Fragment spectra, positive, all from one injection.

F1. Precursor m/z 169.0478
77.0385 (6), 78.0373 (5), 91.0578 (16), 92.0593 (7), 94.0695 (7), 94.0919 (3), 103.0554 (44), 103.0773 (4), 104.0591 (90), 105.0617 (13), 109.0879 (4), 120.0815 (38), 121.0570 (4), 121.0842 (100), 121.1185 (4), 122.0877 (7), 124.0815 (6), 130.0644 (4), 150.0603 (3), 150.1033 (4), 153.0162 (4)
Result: Fragments with one fitting formula: 77.0385 C6H5+. It comes off at 0.4 min.

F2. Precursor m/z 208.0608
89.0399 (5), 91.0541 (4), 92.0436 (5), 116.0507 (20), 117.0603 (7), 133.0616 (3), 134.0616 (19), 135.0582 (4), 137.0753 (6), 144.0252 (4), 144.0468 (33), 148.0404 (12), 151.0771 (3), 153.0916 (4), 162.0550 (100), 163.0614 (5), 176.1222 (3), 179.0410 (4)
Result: Ion formula probably C10H10NO4+. Another ion of the same compound would help confirm this. Confidence 0.67. It comes off at 1.4 min.
Peak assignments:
162.0550 C9H8NO2+ (CH2O2 lost)
148.0404 C8H6NO2+ (C2H4O2 lost)
91.0541 C7H7+

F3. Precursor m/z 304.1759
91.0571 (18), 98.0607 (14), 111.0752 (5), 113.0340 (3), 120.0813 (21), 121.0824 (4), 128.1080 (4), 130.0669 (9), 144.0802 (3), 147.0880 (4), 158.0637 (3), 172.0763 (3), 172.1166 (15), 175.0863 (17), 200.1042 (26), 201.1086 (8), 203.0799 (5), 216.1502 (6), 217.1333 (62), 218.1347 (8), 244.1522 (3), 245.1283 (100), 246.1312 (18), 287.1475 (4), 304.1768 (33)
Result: Likely N=C(N)NCCCC1NC(=O)C(Cc2ccccc2)NC1=O or a close isomer (C15H21N5O2, [M+H]+). Class: Carboxylic acids and derivatives. Confidence 0.77. It comes off at 0.8 min.
Chance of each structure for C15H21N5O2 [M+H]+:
N=C(N)NCCCC1NC(=O)C(Cc2ccccc2)NC1=O 77%
none of these 23%
Peak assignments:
304.1768 C15H22N5O2+ (precursor)
245.1283 C14H17N2O2+ (CH5N3 lost)
217.1333 C13H17N2O+ (C2H5N3O lost)
216.1502 C13H18N3+ (C2H4N2O2 lost)
175.0863 C10H11N2O+
128.1080 C7H14NO+
120.0813 C8H10N+
98.0607 C5H8NO+

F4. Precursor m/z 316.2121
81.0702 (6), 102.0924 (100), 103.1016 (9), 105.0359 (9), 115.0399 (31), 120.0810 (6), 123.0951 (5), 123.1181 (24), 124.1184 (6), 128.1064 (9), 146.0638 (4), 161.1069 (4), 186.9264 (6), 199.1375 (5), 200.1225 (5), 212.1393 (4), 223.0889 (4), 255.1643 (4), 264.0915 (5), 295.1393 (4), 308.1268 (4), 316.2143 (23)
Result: Ion C16H30NO5+, likely [M+H]+ of C16H29NO5; structure open. A better scan would help confirm this. Confidence 0.71. It comes off at 2.1 min.
Chance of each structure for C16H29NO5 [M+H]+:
COC(=O)CCC(=O)OCCN1C(C)(C)CC(O)CC1(C)C 17%
none of these 83%
Peak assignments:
316.2143 C16H30NO5+ (precursor)
128.1064 C7H14NO+
120.0810 C8H10N+
115.0399 C5H7O3+
102.0924 C5H12NO+
81.0702 C6H9+

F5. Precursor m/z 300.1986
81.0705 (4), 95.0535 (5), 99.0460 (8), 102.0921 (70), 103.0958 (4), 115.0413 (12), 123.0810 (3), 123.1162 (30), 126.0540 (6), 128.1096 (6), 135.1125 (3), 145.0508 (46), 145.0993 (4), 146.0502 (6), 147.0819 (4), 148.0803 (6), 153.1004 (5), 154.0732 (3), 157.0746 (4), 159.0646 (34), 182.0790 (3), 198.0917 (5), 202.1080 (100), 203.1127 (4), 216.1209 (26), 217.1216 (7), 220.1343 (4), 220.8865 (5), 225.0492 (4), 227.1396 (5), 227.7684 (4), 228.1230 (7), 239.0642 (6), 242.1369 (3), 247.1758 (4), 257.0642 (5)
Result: Probably not a sample metabolite as such: magnesium adduct ion, MgC12H31NO4Na+. Confidence 0.56. It comes off at 3.0 min.

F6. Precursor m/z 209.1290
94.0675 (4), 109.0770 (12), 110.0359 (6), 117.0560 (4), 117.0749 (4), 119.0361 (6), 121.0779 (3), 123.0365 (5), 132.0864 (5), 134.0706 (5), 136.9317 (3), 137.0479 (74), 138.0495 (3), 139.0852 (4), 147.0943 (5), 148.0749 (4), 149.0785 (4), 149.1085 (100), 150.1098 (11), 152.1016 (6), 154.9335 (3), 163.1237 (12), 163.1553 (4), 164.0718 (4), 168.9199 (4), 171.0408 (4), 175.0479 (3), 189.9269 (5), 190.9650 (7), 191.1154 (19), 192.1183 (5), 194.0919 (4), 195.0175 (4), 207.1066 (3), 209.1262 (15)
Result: The ion is C11H17N2O2+. A better scan would help confirm this. Confidence 0.95. It comes off at 0.6 min.
Peak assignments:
163.1237 C10H15N2+ (CH2O2 lost)
149.1085 C9H13N2+ (C2H4O2 lost)
137.0479 C7H7NO2+•
109.0770 C6H9N2+

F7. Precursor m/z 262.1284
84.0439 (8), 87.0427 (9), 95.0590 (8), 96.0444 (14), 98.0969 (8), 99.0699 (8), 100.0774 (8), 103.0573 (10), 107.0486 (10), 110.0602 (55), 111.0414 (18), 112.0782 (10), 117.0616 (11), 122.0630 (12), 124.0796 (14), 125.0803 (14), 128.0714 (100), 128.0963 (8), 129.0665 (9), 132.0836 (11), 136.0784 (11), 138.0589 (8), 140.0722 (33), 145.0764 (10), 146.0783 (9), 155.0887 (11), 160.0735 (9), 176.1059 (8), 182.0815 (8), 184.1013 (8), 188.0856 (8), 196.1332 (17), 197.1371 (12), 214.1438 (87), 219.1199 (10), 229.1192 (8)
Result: The ion is C11H20NO6+. It comes off at 0.5 min.

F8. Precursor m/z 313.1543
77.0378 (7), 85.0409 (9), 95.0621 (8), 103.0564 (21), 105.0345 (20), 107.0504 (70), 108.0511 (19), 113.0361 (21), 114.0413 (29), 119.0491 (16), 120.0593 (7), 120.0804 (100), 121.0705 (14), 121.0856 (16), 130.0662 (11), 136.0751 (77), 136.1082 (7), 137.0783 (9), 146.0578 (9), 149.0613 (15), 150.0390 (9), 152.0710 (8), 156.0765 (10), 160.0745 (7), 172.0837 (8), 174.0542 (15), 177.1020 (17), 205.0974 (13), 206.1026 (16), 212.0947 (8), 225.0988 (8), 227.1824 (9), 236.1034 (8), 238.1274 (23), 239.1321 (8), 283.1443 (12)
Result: Ion C18H21N2O3+, likely [M+H]+ of C18H20N2O3; structure open. It comes off at 3.1 min.

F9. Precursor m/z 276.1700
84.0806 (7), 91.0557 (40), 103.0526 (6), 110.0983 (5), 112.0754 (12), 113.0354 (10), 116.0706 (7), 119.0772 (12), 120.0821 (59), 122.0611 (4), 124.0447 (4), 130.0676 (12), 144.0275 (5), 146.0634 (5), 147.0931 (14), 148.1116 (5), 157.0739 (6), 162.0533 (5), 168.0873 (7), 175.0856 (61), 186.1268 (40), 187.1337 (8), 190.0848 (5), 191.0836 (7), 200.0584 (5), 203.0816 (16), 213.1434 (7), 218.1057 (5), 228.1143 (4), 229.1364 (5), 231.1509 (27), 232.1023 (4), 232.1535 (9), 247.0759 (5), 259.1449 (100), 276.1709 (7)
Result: Ion formula probably C15H22N3O2+. A better scan would help confirm this. It comes off at 0.6 min.

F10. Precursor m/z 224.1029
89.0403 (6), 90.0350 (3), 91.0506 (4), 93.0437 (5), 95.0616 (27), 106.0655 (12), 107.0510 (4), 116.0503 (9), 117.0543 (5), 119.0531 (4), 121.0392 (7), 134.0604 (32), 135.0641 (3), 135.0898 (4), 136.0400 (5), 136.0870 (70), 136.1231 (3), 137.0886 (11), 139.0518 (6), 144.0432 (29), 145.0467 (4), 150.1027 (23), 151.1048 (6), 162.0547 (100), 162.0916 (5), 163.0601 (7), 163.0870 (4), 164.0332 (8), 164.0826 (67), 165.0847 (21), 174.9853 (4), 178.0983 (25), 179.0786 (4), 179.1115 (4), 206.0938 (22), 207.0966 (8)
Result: Ion formula probably C10H14N3O3+. Confidence 0.76. It comes off at 0.4 min.
Peak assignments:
178.0983 C9H12N3O+ (CH2O2 lost)
164.0826 C8H10N3O+ (C2H4O2 lost)
163.0870 C9H11N2O+ (CH3NO2 lost)
162.0547 C9H8NO2+ (CH6N2O lost)
150.1027 C8H12N3+ (C2H2O3 lost)
136.0870 C7H10N3+ (C3H4O3 lost)
136.0400 C7H6NO2+ (C3H8N2O lost)
134.0604 C8H8NO+ (C2H6N2O2 lost)
121.0392 C6H5N2O+
116.0503 C8H6N+
106.0655 C7H8N+

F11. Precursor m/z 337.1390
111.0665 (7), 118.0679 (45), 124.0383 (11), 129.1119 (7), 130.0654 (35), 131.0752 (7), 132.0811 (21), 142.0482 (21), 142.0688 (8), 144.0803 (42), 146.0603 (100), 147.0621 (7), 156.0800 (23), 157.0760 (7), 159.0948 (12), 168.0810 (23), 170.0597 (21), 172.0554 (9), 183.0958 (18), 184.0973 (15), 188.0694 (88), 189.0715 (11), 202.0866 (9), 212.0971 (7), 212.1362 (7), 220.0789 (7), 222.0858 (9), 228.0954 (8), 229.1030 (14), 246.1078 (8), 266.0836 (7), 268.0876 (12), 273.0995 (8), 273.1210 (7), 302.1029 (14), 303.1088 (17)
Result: Ion C16H21N2O6+, likely [M+H]+ of C16H20N2O6; structure open. A better scan would help confirm this. Confidence 0.72. It comes off at 0.9 min.
Peak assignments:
302.1029 C16H16NO5+ (H2O + NH3 lost)
202.0866 C12H12NO2+
184.0973 C9H14NO3+
170.0597 C11H8NO+
168.0810 C12H10N+
157.0760 C10H9N2+
156.0800 C11H10N+
146.0603 C9H8NO+
144.0803 C10H10N+
132.0811 C9H10N+
130.0654 C9H8N+

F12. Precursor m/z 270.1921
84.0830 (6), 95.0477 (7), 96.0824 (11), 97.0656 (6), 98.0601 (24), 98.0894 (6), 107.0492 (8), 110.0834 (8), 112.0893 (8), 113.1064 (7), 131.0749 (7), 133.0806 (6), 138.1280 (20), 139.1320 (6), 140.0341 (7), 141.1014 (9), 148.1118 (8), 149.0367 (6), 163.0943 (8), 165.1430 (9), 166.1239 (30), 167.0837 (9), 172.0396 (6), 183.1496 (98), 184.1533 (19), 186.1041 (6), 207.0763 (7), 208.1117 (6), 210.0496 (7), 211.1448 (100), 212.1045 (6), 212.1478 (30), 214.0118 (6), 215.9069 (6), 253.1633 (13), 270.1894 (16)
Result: Ion C12H24N5O2+, likely [M+H]+ of C12H23N5O2; structure open. A better scan would help confirm this. Confidence 0.71. It comes off at 0.7 min.
Chance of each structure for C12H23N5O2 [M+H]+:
cyclo(L-Leu-Arg), CC(C)CC1NC(=O)C(CCCNC(=N)N)NC1=O 25%
CCC(C)C1NC(=O)C(CCCNC(=N)N)NC1=O (in silico) 4%
none of these 71%
Peak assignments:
211.1448 C11H19N2O2+ (CH5N3 lost)
183.1496 C10H19N2O+ (C2H5N3O lost)
148.1118 C10H14N+
138.1280 C9H16N+
107.0492 C7H7O+
98.0601 C5H8NO+
97.0656 C6H9O+

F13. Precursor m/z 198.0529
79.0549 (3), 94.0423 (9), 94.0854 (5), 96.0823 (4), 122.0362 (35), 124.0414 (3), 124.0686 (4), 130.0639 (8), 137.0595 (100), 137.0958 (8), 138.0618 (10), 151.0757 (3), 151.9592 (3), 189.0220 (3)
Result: Ion C10H9NNaO2+, likely [M+Na]+ of C10H9NO2; structure open. Another ion of the same compound would help confirm this. Confidence 0.81. It comes off at 2.8 min.
Peak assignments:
122.0362 C7H6O2+•

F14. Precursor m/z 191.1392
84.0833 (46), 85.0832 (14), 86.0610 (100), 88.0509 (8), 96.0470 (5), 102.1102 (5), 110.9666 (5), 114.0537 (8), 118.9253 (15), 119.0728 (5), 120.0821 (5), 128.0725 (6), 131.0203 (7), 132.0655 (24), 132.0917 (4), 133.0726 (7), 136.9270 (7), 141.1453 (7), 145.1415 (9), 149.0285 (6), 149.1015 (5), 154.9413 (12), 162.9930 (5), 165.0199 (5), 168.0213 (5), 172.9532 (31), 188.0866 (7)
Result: Ion formula probably C8H19N2O3+. Confidence 0.55. It comes off at 0.2 min.
Peak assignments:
132.0655 C5H10NO3+ (C3H9N lost)
86.0610 C4H8NO+

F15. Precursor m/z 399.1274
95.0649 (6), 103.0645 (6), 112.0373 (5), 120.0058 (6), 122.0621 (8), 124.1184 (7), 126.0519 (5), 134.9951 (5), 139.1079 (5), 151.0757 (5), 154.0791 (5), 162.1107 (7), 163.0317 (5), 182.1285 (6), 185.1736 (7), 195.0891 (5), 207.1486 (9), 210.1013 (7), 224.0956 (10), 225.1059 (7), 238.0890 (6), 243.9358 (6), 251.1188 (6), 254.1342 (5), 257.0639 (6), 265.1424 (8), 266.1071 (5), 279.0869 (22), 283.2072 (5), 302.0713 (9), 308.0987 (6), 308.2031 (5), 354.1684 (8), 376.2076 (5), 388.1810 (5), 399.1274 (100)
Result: Tentatively Riboflavin, Cc1cc2nc3c(=O)[nH]c(=O)nc-3n(CC(O)C(O)C(O)CO)c2cc1C (C17H20N4O6, [M+Na]+). A better scan would help confirm this. Confidence 0.54. It comes off at 2.8 min.
Chance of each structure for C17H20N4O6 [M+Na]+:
Riboflavin, Cc1cc2nc3c(=O)[nH]c(=O)nc-3n(CC(O)C(O)C(O)CO)c2cc1C 54%
none of these 46%
Peak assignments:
399.1274 C17H20N4NaO6+ (precursor)
308.0987 C12H17N2NaO6+•
265.1424 C14H18N4Na+
257.0639 C10H10N4NaO3+
251.1188 C16H15N2O+
224.0956 C14H12N2O+•
210.1013 C11H13N3Na+
195.0891 C11H12N2Na+
182.1285 C9H16N3O+
151.0757 C9H11O2+
120.0058 C4H3NNaO2+
112.0373 C3H7NNaO2+

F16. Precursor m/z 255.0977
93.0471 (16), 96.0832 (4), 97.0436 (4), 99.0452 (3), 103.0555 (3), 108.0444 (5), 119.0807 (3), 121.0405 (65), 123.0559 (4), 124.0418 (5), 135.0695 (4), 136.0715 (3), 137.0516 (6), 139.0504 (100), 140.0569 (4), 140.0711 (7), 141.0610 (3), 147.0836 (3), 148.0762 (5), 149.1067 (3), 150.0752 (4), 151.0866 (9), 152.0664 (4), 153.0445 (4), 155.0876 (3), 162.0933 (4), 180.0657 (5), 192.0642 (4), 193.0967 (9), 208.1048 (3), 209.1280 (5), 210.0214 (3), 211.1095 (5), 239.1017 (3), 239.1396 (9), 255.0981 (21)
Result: The ion is C11H15N2O5+. A better scan would help confirm this. Confidence 0.94. It comes off at 0.4 min.
Peak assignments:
255.0981 C11H15N2O5+ (precursor)
193.0967 C10H13N2O2+ (CH2O3 lost)
180.0657 C9H10NO3+ (C2H5NO2 lost)
151.0866 C8H11N2O+
148.0762 C9H10NO+
140.0711 C7H10NO2+
139.0504 C6H7N2O2+
123.0559 C6H7N2O+
121.0405 C6H5N2O+
108.0444 C6H6NO+

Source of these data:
Organism or sample type: Mus musculus
MS platform: impact
Health: healthy
Method: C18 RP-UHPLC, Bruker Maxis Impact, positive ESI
Material: caecum tissue
Extract: methanol-water (1:1)
Data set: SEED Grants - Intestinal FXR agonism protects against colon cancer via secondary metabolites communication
Tags: SEED Grants, Mouse, GNPS, Metabolomics
